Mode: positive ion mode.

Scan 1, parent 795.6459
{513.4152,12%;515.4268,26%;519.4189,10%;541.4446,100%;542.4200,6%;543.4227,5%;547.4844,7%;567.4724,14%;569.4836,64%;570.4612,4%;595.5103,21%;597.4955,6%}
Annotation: Ion C49H88NaO6+, likely [M+Na]+ of C49H88O6; structure open. Class: Glycerolipids. This scan alone may not settle the call. Estimated probability 0.86. It comes off at 1558 s.
Assigned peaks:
  595.5103: C40H67O3+
  567.4724: C36H64NaO3+
  547.4844: C37H64NaO+
  519.4189: C34H56NaO2+
  513.4152: C30H57O6+

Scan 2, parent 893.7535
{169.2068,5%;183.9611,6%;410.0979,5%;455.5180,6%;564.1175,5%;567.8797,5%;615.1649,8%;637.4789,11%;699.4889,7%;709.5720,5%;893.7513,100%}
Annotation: Composition C53H101N2O8+; not identified further. Another ion of the same compound would help confirm this. It comes off at 1534 s.

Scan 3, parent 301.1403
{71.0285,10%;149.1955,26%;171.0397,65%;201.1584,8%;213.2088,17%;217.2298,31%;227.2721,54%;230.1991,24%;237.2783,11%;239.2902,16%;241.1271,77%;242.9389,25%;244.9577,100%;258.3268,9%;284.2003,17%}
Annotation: Tentative composition C16H22NaO4+. This scan alone may not settle the call. It comes off at 1517 s.

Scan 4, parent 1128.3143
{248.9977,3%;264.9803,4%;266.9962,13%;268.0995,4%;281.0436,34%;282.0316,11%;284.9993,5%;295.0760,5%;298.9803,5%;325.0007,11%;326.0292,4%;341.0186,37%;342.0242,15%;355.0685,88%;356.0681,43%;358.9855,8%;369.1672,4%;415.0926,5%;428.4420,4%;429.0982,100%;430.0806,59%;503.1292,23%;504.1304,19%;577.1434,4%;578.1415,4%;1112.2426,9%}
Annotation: Likely siloxane background ion. This scan alone may not settle the call. Estimated probability 0.93. It comes off at 1521 s.

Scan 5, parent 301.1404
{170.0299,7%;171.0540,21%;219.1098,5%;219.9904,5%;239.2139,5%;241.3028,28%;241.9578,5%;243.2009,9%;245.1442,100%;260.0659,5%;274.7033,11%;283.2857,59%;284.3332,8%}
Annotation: Tentative composition C16H22NaO4+. This scan alone may not settle the call. It comes off at 1557 s.

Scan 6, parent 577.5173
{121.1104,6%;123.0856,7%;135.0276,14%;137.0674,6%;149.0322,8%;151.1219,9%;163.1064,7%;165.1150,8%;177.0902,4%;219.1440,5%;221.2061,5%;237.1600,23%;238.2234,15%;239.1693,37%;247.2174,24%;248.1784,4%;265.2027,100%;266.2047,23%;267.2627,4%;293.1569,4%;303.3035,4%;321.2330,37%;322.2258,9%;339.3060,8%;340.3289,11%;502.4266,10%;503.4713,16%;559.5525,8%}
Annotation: Composition C37H69O4+; not identified further. This scan alone may not settle the call. It comes off at 1518 s.

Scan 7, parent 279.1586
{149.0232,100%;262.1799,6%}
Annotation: Ion C16H23O4+, likely [M+H]+ of C16H22O4; structure open. Class: Benzene and substituted derivatives. Estimated probability 0.98. It comes off at 1535 s.
Chance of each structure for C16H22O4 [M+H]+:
  Dibutyl phthalate, CCCCOC(=O)c1ccccc1C(=O)OCCCC, p=30%
  Diisobutyl phthalate, CC(C)COC(=O)c1ccccc1C(=O)OCC(C)C, p=11%
  MEHP, CCCCC(CC)COC(=O)c1ccccc1C(=O)O, p=7%
  Octyl hydrogen phthalate, CCCCCCCCOC(=O)c1ccccc1C(=O)O, p=5%
  something else, p=47%
Assigned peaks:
  149.0232: C8H5O3+

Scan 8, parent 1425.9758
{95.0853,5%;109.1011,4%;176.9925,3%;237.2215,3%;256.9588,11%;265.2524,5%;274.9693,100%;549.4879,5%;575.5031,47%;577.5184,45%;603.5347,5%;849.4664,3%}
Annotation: Tentatively the lipid CL 68:3 (C77H144O17P2, [M+Na]+). Estimated probability 0.57. It comes off at 1518 s.
Assigned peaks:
  274.9693: C3H10NaO9P2+
  265.2524: C18H33O+
  256.9588: C3H8NaO8P2+
  95.0853: C7H11+

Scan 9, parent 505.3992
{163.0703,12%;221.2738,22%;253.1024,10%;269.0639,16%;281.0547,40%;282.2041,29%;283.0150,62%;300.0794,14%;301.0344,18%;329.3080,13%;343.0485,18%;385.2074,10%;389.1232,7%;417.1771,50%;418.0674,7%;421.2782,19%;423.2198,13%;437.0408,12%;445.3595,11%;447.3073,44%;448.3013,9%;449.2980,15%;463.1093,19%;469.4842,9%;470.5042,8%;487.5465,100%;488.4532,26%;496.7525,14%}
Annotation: Tentative composition C30H53N2O4+. This scan alone may not settle the call. It comes off at 1559 s.

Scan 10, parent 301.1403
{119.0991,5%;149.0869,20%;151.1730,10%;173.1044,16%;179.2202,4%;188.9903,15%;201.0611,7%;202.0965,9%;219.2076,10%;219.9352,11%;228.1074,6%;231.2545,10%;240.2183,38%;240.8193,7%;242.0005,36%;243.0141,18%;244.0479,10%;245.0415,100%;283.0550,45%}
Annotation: Tentative composition C16H22NaO4+. This scan alone may not settle the call. It comes off at 1538 s.

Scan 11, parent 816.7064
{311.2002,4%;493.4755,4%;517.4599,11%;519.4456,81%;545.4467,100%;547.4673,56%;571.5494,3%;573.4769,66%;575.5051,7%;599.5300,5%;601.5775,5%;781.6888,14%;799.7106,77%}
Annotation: Composition C51H94NO6+; not identified further. It comes off at 1565 s.

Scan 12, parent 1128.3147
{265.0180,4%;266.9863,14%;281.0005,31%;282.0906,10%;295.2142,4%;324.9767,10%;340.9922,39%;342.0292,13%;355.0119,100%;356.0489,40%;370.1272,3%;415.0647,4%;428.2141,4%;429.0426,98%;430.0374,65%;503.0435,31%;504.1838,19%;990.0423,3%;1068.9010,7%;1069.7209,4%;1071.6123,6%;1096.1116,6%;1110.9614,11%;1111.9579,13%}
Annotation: Likely siloxane background ion. This scan alone may not settle the call. Estimated probability 0.93. It comes off at 1533 s.

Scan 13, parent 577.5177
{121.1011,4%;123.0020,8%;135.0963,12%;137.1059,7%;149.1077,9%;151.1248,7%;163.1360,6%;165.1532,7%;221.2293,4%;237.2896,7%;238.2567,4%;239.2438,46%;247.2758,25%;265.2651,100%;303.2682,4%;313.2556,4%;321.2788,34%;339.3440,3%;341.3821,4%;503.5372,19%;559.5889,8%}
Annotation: Tentative composition C37H69O4+. It comes off at 1539 s.

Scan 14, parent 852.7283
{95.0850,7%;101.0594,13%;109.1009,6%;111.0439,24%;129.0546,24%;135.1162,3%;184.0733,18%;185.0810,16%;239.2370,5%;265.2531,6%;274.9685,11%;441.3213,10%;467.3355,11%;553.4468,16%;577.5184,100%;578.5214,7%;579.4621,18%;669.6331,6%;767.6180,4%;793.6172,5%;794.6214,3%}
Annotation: Tentative composition C51H98NO8+. It comes off at 1535 s.
Assigned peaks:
  579.4621: C35H63O6+
  577.5184: C37H69O4+
  553.4468: C33H61O6+
  467.3355: C27H47O6+
  441.3213: C25H45O6+
  265.2531: C18H33O+
  239.2370: C16H31O+
  185.0810: C9H13O4+
  184.0733: C9H12O4+•
  129.0546: C6H9O3+
  111.0439: C6H7O2+
  109.1009: C8H13+
  101.0594: C5H9O2+
  95.0850: C7H11+

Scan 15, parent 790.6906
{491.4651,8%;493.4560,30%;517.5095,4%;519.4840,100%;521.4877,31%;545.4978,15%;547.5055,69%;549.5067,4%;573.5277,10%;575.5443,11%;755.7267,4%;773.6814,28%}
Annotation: Composition C49H92NO6+; not identified further. This scan alone may not settle the call. It comes off at 1565 s.

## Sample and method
Sample origin: Homo sapiens
MS platform: LTQ Orbitrap Velos
Time: 48 h post infection
Strain: Huh7 cell line
Material: cultured cells (lipid extract)
Method: positive ion mode lipidomics, LC-MS/MS
Treatment: mock infection
Study: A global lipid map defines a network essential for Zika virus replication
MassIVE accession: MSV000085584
